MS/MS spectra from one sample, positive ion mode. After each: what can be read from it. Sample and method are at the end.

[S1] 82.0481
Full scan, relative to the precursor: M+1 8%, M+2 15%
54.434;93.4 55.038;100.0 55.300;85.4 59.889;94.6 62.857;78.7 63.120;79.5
Mass differences fit HCN to 55.038. Ion formula C4H5N2+; adduct and structure open. What was isolated is the M+1 isotope of that ion. Retention time: 0.9 min. Collision energy 53.

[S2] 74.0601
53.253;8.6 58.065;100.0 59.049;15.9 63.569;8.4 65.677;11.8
Ion formula C3H8NO+; adduct and structure open. This scan alone may not settle the call. The spectrum may be mixed. Retention time: 1.1 min. Collision energy 53.

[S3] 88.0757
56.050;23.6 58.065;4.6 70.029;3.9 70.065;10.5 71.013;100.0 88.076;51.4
C4H10NO+; most likely C4H9NO as [M+H]+. No structure assigned. The spectrum may be mixed. Retention time: 0.9 min. Collision energy 53.

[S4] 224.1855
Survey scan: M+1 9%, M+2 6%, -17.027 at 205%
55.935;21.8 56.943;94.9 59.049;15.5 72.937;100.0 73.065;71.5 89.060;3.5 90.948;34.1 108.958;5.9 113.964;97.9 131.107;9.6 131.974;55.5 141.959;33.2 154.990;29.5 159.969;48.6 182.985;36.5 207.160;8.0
Ion formula probably C10H26NO4+. Some main peaks are unassigned, so the spectrum may be mixed. Retention time: 1.0 min. Collision energy 53.

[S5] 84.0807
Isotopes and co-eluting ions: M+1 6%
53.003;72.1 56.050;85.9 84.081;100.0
Mass differences fit C2H4 to 56.050. Ion formula C5H10N+; adduct and structure open. This scan alone may not settle the call. Retention time: 0.8 min. Collision energy 53.
Ranked candidates for C5H11NO [M+H-H2O]+: Isovaleramide, CC(C)CC(N)=O 0.18 | N-Butylformamide, CCCCNC=O 0.04 | other 0.78

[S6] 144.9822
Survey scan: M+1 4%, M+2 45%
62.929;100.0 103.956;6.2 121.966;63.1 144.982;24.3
Likely inorganic or metal-containing ion. Retention time: 1.1 min. Collision energy 53.

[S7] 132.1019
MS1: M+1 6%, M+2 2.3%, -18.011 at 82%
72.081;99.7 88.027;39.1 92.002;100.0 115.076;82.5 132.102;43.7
Mass differences fit NH3 to 115.076, C2H4O2 to 72.081. Main product ions: 115.076 C6H11O2+, 72.081 C4H10N+. Ion formula C6H14NO2+; adduct and structure open. Retention time: 1.1 min. Collision energy 53.

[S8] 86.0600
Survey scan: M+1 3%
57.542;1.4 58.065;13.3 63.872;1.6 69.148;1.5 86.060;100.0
Mass differences fit CO to 58.065. Ion formula C4H8NO+; adduct and structure open. This scan alone may not settle the call. Retention time: 0.8 min. Collision energy 53.
Ranked candidates for C4H7NO [M+H]+: 1,3-dimethylaziridin-2-one, CC1C(=O)N1C 0.08 | 3-ethylaziridin-2-one, CCC1NC1=O 0.03 | other 0.89

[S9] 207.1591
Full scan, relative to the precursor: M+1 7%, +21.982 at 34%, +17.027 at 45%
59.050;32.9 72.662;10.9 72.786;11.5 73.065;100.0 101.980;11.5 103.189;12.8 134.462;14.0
Assigned ions: 73.065 C4H9O+, 59.050 C3H7O+. Ion formula C10H23O4+; adduct and structure open. Class: Organooxygen compounds. Retention time: 1.0 min. Collision energy 53.
Ranked candidates for C10H22O4 [M+H]+: COCC(C)OCC(C)OCC(C)O 0.18 | 2-[2-(2-methoxypropoxy)propoxy]propan-1-ol, COC(C)COC(C)COC(C)CO 0.05 | other 0.77

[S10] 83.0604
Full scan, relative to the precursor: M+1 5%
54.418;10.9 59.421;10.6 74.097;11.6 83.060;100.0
Ion formula C4H7N2+; adduct and structure open. This scan alone may not settle the call. Retention time: 0.8 min. Collision energy 53.

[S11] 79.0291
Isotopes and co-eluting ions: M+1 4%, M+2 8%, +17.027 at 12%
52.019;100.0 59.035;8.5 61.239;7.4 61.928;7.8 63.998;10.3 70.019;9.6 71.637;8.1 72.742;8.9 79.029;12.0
Mass differences fit HCN to 52.019. C4H3N2+; most likely C4H2N2 as [M+H]+. No structure assigned. Retention time: 1.0 min. Collision energy 53.

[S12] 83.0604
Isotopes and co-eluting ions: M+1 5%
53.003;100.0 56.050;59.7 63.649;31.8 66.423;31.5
Mass differences fit HCN to 56.050. C4H7N2+; most likely C4H6N2 as [M+H]+. No structure assigned. Some main peaks are unassigned, so the spectrum may be mixed. Retention time: 0.8 min. Collision energy 53.

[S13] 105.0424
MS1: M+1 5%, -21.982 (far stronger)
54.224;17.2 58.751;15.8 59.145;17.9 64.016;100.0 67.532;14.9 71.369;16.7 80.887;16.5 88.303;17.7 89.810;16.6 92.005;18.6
Ion formula C4H6N2Na+; adduct and structure open. Another ion of the same compound would help confirm this. Some main peaks are unassigned, so the spectrum may be mixed. Retention time: 0.9 min. Collision energy 53.

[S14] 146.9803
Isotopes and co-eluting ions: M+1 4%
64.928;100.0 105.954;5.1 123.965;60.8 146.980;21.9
Likely inorganic or metal-containing ion. Retention time: 0.7 min. Collision energy 53.

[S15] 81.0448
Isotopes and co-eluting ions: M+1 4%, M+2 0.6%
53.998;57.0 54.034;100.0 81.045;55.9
Mass differences fit HCN to 54.034. C4H5N2+; most likely C4H4N2 as [M+H]+. No structure assigned. Retention time: 1.1 min. Collision energy 53.
Ranked candidates for C4H4N2 [M+H]+: Pyrimidine, c1cncnc1 0.29 | Pyridazine, c1ccnnc1 0.07 | Pyrazine, c1cnccn1 0.07 | other 0.57

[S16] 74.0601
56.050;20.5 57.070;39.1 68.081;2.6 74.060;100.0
Mass differences fit H2O to 56.050. Ion formula probably C3H8NO+. The spectrum may be mixed. Retention time: 0.8 min. Collision energy 53.

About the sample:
Acquired on: Thermo Q Exactive Orbitrap
Study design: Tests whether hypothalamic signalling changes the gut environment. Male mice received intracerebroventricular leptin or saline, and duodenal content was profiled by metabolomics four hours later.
Run type: blank
Title: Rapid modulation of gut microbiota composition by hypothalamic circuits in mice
